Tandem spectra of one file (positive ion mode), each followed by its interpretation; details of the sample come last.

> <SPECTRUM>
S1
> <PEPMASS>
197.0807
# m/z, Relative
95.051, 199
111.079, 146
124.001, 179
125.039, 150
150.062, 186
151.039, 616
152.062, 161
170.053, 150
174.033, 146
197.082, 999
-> Tentative composition C10H13O4+. Much of the strong signal is not assigned to this ion. tR 2.2 min.

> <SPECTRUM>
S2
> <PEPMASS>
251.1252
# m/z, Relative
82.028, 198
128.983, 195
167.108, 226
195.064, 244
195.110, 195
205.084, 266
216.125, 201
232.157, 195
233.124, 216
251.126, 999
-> Tentative composition C12H20NaO4+. This ion alone may not settle the call. Much of the strong signal is not assigned to this ion. tR 2.2 min.

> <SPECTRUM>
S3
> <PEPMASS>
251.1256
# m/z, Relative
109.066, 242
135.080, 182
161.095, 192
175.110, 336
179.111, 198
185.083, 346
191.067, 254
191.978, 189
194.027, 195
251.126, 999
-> Tentative composition C12H20NaO4+. This ion alone may not settle the call. tR 2.2 min.

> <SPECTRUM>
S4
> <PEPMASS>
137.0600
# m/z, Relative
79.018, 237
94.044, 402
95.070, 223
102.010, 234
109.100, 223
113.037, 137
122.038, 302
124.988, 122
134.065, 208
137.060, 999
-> Tentative composition C8H9O2+. This scan alone may not settle the call. tR 2.2 min.

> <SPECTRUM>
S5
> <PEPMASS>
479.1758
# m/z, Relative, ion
185.080, 999, C9H13O4+
209.082, 797, C11H13O4+
227.090, 431, C11H15O5+
228.090, 424, 
241.142, 424, C13H21O4+
251.130, 505, C14H19O4+
261.113, 470, C15H17O4+
262.120, 389, 
263.095, 400, 
281.101, 602, C14H17O6+
-> Tentatively Kelampayoside A, COc1cc(OC2OC(COC3OCC(O)(CO)C3O)C(O)C(O)C2O)cc(OC)c1OC or a related isomer (C20H30O13, [M+H]+). (p = 0.57). tR 2.2 min.
Possible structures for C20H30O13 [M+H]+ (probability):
- Kelampayoside A, COc1cc(OC2OC(COC3OCC(O)(CO)C3O)C(O)C(O)C2O)cc(OC)c1OC, p=18%
- none of these, p=82%

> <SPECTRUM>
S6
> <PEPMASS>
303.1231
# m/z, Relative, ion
137.060, 999, C8H9O2+
138.064, 165, 
194.086, 64, 
213.094, 56, 
241.080, 52, 
264.194, 43, 
272.105, 40, 
273.110, 111, C16H17O4+ (CH2O lost)
284.186, 45, 
285.153, 40, 
-> C17H19O5+; most likely C17H18O5 as [M+H]+. No structure assigned. (p = 0.83). tR 2.2 min.

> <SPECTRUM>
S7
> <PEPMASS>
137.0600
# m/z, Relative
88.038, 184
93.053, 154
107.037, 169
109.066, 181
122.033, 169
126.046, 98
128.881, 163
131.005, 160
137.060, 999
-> Tentative composition C8H9O2+. tR 2.2 min.

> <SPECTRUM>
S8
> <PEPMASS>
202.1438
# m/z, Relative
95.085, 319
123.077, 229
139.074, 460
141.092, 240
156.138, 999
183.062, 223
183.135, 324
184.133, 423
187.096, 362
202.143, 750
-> Ion formula C10H20NO3+; adduct and structure open. Much of the strong signal is not assigned to this ion. tR 2.2 min.

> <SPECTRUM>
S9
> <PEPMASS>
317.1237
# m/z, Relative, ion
105.032, 263, 
149.060, 999, C9H9O2+
150.064, 293, 
178.067, 149, 
194.055, 297, 
197.081, 367, C10H13O4+
209.082, 308, C11H13O4+
227.093, 238, C11H15O5+ (C3H6O3 lost)
259.115, 211, 
281.102, 204, C14H17O6+ (2 H2O lost)
-> C14H21O8+; most likely C14H20O8 as [M+H]+. No structure assigned. This scan alone may not settle the call. (p = 0.89). tR 2.3 min.

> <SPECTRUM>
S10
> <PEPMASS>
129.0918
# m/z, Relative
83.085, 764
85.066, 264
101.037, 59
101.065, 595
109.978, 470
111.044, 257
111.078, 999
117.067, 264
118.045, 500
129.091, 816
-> C7H13O2+; most likely C7H12O2 as [M+H]+. No structure assigned. tR 2.3 min.

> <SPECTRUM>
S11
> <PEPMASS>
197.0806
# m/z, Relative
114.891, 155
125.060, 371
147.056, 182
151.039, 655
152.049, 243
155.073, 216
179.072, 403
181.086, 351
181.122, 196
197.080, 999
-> C10H13O4+; most likely C10H12O4 as [M+H]+. No structure assigned. tR 2.3 min.

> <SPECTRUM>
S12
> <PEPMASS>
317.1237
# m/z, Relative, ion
102.091, 252, 
105.034, 214, C7H5O+
149.059, 999, C9H9O2+
185.081, 328, C9H13O4+
194.058, 413, 
197.081, 457, C10H13O4+
209.081, 361, C11H13O4+
227.092, 409, C11H15O5+ (C3H6O3 lost)
263.089, 298, 
281.103, 310, C14H17O6+ (2 H2O lost)
-> C14H21O8+; most likely C14H20O8 as [M+H]+. No structure assigned. (p = 0.85). tR 2.3 min.

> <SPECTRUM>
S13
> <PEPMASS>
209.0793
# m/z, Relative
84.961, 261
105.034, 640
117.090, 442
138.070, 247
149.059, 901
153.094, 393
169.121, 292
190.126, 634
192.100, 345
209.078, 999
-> Tentative composition C9H14NaO4+. This scan alone may not settle the call. Much of the strong signal is not assigned to this ion. tR 2.3 min.

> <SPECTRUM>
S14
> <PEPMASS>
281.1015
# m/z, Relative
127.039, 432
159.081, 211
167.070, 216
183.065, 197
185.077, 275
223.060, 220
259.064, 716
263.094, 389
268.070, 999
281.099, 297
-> Unassigned. tR 2.4 min.

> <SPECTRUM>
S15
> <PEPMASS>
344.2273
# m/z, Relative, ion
105.034, 115, C7H5O+
133.086, 120, C6H13O3+
153.054, 249, C8H9O3+
163.075, 477, C10H11O2+
181.090, 102, 
185.081, 999, C9H13O4+
325.114, 132, 
327.200, 343, C14H31O8+ (NH3 lost)
328.205, 99, 
344.232, 117, 
-> Likely heptaethylene glycol, OCCOCCOCCOCCOCCOCCOCCO (C14H30O8, [M+NH4]+). Class: Organooxygen compounds. This scan alone may not settle the call. (p = 0.84). tR 2.4 min.
Possible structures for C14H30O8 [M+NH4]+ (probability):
- heptaethylene glycol, OCCOCCOCCOCCOCCOCCOCCO, p=84%
- none of these, p=16%

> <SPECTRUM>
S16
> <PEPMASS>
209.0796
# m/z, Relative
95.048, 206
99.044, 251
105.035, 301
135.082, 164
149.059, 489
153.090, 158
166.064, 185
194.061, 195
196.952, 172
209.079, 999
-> Tentative composition C9H14NaO4+. This scan alone may not settle the call. Much of the strong signal is not assigned to this ion. tR 2.4 min.

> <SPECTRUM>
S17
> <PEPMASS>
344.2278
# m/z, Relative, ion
89.059, 256, C4H9O2+
105.034, 232, C7H5O+
133.087, 308, C6H13O3+
163.075, 939, C10H11O2+
177.113, 165, C8H17O4+
185.081, 362, C9H13O4+
261.067, 121, 
327.201, 999, C14H31O8+ (NH3 lost)
328.202, 259, 
344.226, 129, C14H34NO8+ precursor
-> Likely heptaethylene glycol, OCCOCCOCCOCCOCCOCCOCCO (C14H30O8, [M+NH4]+). Class: Organooxygen compounds. (p = 0.87). tR 2.4 min.
Possible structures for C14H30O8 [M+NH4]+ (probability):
- heptaethylene glycol, OCCOCCOCCOCCOCCOCCOCCO, p=87%
- none of these, p=13%

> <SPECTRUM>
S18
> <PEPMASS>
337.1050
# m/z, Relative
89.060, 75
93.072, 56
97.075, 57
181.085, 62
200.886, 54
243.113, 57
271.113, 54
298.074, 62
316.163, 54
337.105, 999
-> Tentative composition C18H18NaO5+. This ion alone may not settle the call. tR 2.6 min.

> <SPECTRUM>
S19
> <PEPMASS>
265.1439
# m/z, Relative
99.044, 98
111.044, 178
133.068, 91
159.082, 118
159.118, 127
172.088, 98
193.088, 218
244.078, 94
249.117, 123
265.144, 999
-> Ion formula C15H21O4+; adduct and structure open. tR 2.6 min.

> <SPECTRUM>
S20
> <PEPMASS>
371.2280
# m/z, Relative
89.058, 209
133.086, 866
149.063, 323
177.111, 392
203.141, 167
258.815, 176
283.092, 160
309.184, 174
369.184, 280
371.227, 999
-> Ion formula C16H35O9+; adduct and structure open. This scan alone may not settle the call. tR 2.6 min.

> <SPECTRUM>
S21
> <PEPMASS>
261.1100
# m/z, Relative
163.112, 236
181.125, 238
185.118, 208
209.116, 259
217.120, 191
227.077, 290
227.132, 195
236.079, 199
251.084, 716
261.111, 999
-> Tentative composition C13H18NaO4+. This ion alone may not settle the call. Much of the strong signal is not assigned to this ion. tR 2.6 min.

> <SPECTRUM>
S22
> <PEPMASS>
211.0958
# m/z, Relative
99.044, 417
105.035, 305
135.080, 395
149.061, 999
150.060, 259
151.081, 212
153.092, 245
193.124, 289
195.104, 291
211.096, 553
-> Tentative composition C11H15O4+. This scan alone may not settle the call. Much of the strong signal is not assigned to this ion. tR 2.7 min.

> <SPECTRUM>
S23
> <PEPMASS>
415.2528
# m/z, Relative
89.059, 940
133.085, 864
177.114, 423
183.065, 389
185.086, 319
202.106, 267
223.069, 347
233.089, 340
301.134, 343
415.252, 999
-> Ion formula C18H39O10+; adduct and structure open. This scan alone may not settle the call. Much of the strong signal is not assigned to this ion. tR 2.7 min.

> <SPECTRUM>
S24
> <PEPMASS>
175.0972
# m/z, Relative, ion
76.038, 55, 
83.086, 83, C6H11+ (C2H4O4 lost)
111.080, 223, C7H11O+ (CH2O2 + H2O lost)
129.090, 111, C7H13O2+ (CH2O2 lost)
139.076, 82, C8H11O2+ (2 H2O lost)
143.036, 36, 
157.086, 999, C8H13O3+ (H2O lost)
158.090, 103, 
159.098, 42, 
175.097, 895, C8H15O4+ precursor
-> C8H15O4+; most likely C8H14O4 as [M+H]+. No structure assigned. This scan alone may not settle the call. (p = 0.81). tR 2.7 min.
Possible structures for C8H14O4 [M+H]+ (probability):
- Suberic acid, O=C(O)CCCCCCC(=O)O, p=17%
- none of these, p=83%

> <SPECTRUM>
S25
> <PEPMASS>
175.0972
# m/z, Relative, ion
83.085, 95, C6H11+ (C2H4O4 lost)
111.081, 167, C7H11O+ (CH2O2 + H2O lost)
113.095, 51, C7H13O+ (CH2O3 lost)
129.094, 90, 
131.113, 33, 
139.075, 158, C8H11O2+ (2 H2O lost)
157.087, 999, C8H13O3+ (H2O lost)
158.089, 121, 
159.085, 31, 
175.097, 726, C8H15O4+ precursor
-> Tentatively Suberic acid, O=C(O)CCCCCCC(=O)O (C8H14O4, [M+H]+). This scan alone may not settle the call. (p = 0.56). tR 2.7 min.
Possible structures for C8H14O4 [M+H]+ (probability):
- Suberic acid, O=C(O)CCCCCCC(=O)O, p=56%
- none of these, p=44%

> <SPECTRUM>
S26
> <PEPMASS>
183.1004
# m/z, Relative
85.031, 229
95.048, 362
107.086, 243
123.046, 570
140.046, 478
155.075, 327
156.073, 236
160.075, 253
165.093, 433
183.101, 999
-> Tentative composition C10H15O3+. This scan alone may not settle the call. Much of the strong signal is not assigned to this ion. tR 2.8 min.

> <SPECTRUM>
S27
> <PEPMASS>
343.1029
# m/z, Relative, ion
105.036, 161, 
153.055, 107, C8H9O3+
153.087, 136, 
163.076, 679, C10H11O2+
181.049, 999, C9H9O4+
181.080, 140, 
199.062, 152, 
244.171, 104, 
325.088, 110, 
341.193, 125, 
-> Tentative composition C15H19O9+. (p = 0.54). tR 2.8 min.

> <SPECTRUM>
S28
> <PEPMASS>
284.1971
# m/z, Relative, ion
99.044, 52, C5H7O2+
113.071, 219, C5H9N2O+
154.123, 98, C9H16NO+
172.134, 999, C9H18NO2+
173.136, 128, 
215.056, 39, 
247.133, 45, 
265.142, 50, 
267.169, 43, C14H23N2O3+ (NH3 lost)
284.201, 43, 
-> Tentative composition C14H26N3O3+. (p = 0.54). tR 2.8 min.

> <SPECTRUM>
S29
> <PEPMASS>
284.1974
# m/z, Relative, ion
112.087, 146, C5H10N3+
113.071, 233, C5H9N2O+
154.122, 78, C9H16NO+
172.133, 999, C9H18NO2+
173.136, 189, 
225.109, 65, 
251.123, 77, 
265.143, 68, 
267.168, 130, 
284.197, 140, C14H26N3O3+ precursor
-> Tentative composition C14H26N3O3+. (p = 0.56). tR 2.9 min.

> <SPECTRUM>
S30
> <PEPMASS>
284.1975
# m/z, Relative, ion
111.077, 96, 
112.087, 357, C5H10N3+
113.071, 352, C5H9N2O+
123.042, 103, 
154.122, 108, C9H16NO+
172.134, 999, C9H18NO2+
173.136, 146, 
183.101, 88, C10H15O3+
265.141, 186, 
267.172, 169, C14H23N2O3+ (NH3 lost)
-> Tentative composition C14H26N3O3+. (p = 0.57). tR 2.9 min.

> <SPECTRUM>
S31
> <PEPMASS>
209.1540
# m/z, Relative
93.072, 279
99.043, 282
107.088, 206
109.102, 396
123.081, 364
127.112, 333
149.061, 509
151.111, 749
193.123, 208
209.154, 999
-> Ion formula C13H21O2+; adduct and structure open. tR 3.0 min.

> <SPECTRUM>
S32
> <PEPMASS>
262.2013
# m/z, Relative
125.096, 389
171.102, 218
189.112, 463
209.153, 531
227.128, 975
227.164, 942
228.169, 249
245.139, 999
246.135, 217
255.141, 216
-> Tentative composition C13H28NO4+. This scan alone may not settle the call. tR 3.0 min.

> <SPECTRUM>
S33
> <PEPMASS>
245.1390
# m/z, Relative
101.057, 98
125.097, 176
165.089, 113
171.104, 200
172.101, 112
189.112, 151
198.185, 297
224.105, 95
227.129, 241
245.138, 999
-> Tentative composition C12H21O5+. This scan alone may not settle the call. tR 3.1 min.

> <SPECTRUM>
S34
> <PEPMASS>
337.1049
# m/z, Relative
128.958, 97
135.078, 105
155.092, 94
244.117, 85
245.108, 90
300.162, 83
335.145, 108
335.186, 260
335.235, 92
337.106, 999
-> Tentative composition C18H18NaO5+. This ion alone may not settle the call. tR 3.1 min.

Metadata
Organism or sample type: Homo sapiens
Instrument: maXis (Bruker Daltonics maXis series)
Preparation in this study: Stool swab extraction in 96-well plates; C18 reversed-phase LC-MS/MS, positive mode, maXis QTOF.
Sample: material: human stool
Project: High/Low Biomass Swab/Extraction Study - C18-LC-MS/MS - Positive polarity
Tags: HighBiomass, LowBiomass
